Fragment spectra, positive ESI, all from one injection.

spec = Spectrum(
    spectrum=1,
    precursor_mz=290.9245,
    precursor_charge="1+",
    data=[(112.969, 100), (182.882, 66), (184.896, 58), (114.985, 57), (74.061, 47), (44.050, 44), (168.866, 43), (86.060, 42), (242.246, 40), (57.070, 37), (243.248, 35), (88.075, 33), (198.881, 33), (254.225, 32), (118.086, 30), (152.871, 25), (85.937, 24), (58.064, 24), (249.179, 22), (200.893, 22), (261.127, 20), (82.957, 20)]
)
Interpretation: Small ions: 86.060 C4H8NO+, 57.070 C4H9+, 44.050 C2H6N+.

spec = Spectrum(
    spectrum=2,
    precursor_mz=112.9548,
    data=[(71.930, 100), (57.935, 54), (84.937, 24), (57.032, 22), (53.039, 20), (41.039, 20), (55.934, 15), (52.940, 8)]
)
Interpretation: Reads as inorganic or metal-containing ion. Estimated probability 0.80.

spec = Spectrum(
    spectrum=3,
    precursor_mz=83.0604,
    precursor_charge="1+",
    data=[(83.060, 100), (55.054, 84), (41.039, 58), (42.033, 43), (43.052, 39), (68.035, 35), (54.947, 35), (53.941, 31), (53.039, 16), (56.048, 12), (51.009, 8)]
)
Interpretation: Ion formula probably C4H7N2+. The call may need more than this one scan.

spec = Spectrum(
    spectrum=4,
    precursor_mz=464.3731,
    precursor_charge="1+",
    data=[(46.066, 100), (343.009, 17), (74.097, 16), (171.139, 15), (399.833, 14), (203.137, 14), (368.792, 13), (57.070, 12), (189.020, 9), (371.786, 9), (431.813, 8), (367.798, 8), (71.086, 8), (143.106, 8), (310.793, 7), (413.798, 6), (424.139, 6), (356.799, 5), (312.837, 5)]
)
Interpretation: Ion formula probably C28H50NO4+. Estimated probability 0.88.
Peak assignments: 46.066 C2H8N+ | 57.070 C4H9+ | 71.086 C5H11+ | 74.097 C4H12N+ | 143.106 C8H15O2+
Chance of each structure for C28H46O4 [M+NH4]+: Didecyl phthalate, CCCCCCCCCCOC(=O)c1ccccc1C(=O)OCCCCCCCCCC (0.10) | not listed (0.90)

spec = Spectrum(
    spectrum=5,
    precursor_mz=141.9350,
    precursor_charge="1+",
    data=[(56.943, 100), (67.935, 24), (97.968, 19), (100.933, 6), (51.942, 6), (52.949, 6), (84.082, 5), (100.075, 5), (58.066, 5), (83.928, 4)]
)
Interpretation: Reads as inorganic or metal-containing ion. Estimated probability 0.80.

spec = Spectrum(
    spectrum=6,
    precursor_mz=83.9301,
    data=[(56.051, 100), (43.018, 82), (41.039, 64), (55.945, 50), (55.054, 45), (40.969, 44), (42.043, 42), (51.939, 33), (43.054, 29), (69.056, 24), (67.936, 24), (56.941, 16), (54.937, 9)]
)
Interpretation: Not annotated.

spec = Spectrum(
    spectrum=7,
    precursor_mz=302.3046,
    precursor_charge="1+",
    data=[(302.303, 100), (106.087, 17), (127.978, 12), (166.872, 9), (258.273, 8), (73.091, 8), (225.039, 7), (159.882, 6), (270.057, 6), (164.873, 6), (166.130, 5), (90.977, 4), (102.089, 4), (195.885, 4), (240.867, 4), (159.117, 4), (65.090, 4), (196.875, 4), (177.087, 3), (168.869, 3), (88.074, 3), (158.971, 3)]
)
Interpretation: Unknown.

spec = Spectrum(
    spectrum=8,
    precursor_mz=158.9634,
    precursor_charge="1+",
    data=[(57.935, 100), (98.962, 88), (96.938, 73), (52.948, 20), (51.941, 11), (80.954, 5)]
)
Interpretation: Reads as inorganic or metal-containing ion. Estimated probability 0.80.

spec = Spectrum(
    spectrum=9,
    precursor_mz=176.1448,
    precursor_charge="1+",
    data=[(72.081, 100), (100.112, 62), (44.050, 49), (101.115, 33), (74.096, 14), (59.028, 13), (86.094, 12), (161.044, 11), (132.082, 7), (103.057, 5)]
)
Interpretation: Small ions: 74.096 C4H12N+, 72.081 C4H10N+.

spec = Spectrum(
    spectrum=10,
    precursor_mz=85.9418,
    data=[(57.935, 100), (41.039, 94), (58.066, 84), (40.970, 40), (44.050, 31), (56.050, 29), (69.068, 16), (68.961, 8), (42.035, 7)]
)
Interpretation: No annotation.

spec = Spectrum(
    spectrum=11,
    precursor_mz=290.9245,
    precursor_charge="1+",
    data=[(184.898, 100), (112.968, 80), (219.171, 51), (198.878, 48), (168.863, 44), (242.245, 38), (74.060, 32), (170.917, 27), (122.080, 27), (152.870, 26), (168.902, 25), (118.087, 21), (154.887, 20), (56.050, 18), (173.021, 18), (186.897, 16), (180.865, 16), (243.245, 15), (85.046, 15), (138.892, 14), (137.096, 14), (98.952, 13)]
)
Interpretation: Small ions: 74.060 C3H8NO+.

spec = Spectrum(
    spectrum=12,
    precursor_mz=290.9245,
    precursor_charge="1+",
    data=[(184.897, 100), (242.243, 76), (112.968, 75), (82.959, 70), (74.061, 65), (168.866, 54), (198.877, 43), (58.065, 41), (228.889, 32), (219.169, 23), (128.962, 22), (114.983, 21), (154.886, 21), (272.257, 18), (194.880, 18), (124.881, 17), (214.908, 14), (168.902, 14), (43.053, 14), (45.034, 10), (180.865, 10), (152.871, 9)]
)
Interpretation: Reads as inorganic or metal-containing ion. Estimated probability 0.80.

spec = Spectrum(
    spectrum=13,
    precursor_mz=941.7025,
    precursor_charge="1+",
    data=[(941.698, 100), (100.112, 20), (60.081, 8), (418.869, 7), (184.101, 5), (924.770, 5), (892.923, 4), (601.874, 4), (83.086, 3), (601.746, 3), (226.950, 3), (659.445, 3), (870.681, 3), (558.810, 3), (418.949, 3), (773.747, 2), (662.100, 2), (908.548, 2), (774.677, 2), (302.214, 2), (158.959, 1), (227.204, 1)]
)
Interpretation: Small ions: 100.112 C6H14N+, 83.086 C6H11+, 60.081 C3H10N+.

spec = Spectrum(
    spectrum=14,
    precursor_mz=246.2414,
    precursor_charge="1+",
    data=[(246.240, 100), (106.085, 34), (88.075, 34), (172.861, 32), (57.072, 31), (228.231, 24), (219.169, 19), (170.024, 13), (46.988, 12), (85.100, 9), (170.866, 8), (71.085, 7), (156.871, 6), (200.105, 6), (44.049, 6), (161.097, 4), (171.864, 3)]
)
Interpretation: Losses from the precursor: H2O to 228.231. Small ions: 71.085 C5H11+, 44.049 C2H6N+.

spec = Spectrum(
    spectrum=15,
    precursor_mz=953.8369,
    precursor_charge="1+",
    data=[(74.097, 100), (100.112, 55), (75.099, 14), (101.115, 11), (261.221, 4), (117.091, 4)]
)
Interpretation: Small ions: 100.112 C6H14N+, 74.097 C4H12N+.

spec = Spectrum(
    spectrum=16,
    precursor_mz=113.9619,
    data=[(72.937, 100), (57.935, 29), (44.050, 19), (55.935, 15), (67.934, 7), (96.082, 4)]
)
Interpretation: Reads as inorganic or metal-containing ion. Estimated probability 0.80.

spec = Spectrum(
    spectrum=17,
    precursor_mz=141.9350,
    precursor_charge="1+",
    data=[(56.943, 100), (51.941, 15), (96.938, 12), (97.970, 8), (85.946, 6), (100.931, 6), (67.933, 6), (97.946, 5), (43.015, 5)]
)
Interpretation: Reads as inorganic or metal-containing ion. Estimated probability 0.80.

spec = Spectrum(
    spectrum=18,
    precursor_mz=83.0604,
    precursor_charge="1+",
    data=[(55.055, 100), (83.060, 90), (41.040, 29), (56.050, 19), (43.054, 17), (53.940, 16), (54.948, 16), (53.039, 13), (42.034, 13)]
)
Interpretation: C4H7N2+; most likely C4H6N2 as [M+H]+. No structure assigned.

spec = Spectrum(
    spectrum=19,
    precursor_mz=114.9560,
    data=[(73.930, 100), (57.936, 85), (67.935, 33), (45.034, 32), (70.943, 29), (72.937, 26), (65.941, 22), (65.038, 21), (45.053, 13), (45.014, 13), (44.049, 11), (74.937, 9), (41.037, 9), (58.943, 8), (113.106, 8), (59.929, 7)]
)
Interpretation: Reads as inorganic or metal-containing ion. Estimated probability 0.65.

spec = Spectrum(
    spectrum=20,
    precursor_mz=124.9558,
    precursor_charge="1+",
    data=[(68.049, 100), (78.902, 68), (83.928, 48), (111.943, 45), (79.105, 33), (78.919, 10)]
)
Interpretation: Reads as inorganic or metal-containing ion. Estimated probability 0.65.

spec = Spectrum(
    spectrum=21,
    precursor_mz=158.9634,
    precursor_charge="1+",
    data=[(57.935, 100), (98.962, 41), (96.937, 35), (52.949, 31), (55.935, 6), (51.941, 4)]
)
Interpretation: Reads as inorganic or metal-containing ion. Estimated probability 0.80.

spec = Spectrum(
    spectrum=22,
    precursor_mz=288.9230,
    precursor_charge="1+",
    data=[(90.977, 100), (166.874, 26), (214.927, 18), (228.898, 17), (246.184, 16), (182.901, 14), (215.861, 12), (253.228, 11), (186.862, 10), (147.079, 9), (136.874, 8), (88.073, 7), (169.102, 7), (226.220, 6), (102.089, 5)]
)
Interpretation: Reads as inorganic or metal-containing ion. Estimated probability 0.65.

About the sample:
Species: Homo sapiens
MS platform: 6545 Q-TOF LC/MS
Project: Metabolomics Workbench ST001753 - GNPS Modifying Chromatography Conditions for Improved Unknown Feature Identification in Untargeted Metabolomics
Keywords: GNPS
MassIVE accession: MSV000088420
